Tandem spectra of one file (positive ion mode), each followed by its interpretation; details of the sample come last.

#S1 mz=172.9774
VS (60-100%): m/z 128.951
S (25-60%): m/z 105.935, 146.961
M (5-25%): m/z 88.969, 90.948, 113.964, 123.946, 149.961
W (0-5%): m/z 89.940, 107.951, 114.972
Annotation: Reads as inorganic or metal-containing ion. (p = 0.80). It comes off at 0.8 min.

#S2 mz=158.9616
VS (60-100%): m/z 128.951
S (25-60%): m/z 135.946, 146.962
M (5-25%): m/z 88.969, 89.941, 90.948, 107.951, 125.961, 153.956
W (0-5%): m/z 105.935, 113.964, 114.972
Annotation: Reads as inorganic or metal-containing ion. (p = 0.80). It comes off at 1.0 min.

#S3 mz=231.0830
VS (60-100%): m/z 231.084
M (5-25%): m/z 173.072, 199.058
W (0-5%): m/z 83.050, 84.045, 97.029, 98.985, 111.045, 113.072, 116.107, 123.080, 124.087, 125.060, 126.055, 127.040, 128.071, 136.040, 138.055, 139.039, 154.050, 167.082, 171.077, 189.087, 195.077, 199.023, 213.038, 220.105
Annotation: Tentative composition C8H16NaO6+. This spectrum alone may not be enough to confirm it. It comes off at 0.7 min.

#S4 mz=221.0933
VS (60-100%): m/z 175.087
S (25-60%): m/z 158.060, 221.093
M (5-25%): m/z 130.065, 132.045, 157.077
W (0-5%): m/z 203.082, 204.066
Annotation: Tentatively Oxindolylalanine, NC(CC1C(=O)Nc2ccccc21)C(=O)O (C11H12N2O3, [M+H]+). Class: Indoles and derivatives. (p = 0.64). It comes off at 1.2 min.
Assigned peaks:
  130.065: C9H8N+
  132.045: C8H6NO+
  157.077: C10H9N2+
  158.060: C10H8NO+
  175.087: C10H11N2O+
  221.093: C11H13N2O3+ precursor
Possible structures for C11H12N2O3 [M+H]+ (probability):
  Oxindolylalanine, NC(CC1C(=O)Nc2ccccc21)C(=O)O (0.64)
  O=C(O)C1CC2c3ccccc3NOC2N1 (0.04)
  2-(3-amino-2-oxo-3,4-dihydro-1H-quinolin-4-yl)acetic acid, NC1C(=O)Nc2ccccc2C1CC(=O)O (0.04)
  O=C(O)C1CC2(O)c3ccccc3NC2N1 (0.03)
  something else (0.25)

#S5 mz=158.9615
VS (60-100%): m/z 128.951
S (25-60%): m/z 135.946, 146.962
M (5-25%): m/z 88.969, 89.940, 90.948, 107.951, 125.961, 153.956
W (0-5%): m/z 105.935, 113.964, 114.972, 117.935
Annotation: Reads as inorganic or metal-containing ion. (p = 0.80). It comes off at 0.5 min.

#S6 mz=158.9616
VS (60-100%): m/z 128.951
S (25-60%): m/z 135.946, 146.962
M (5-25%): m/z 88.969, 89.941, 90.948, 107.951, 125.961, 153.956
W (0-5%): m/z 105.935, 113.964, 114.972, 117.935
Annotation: Reads as inorganic or metal-containing ion. (p = 0.80). It comes off at 1.2 min.

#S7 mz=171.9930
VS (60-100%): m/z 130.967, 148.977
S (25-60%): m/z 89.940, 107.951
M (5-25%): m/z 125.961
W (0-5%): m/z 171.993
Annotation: Reads as inorganic or metal-containing ion. (p = 0.80). It comes off at 0.4 min.

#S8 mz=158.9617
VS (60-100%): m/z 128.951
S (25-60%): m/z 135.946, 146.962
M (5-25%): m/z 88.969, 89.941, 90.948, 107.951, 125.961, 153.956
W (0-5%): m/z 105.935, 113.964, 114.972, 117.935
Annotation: Reads as inorganic or metal-containing ion. (p = 0.80). It comes off at 1.2 min.

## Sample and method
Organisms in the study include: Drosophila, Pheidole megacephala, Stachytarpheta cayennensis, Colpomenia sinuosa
MS platform: Q Exactive
Preparation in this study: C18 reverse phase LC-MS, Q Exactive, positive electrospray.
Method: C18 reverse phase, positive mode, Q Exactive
Extract: methanol (100%)
Material: seawater dissolved organic matter
Latitude and longitude as deposited: 21.64 N, 158.07 W
Data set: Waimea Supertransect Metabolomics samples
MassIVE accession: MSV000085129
